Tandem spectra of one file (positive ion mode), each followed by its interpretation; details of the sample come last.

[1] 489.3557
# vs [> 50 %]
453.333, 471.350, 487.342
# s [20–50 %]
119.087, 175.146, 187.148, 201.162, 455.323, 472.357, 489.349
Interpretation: Tentative composition C30H49O5+. Retention 390 s.

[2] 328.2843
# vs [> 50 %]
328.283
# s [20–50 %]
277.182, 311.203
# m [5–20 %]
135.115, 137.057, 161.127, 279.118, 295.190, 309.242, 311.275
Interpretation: Tentative composition C19H38NO3+. Much of the strong signal is not assigned to this ion. Retention 391 s.

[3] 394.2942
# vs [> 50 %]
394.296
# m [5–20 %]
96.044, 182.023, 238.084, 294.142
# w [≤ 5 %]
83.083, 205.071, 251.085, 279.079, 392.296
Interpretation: Unknown. Retention 388 s.

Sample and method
Sample origin: Mus musculus
Mass spectrometer: maXis
Treatment: saline, Streptococcus
Material: cecum
Project: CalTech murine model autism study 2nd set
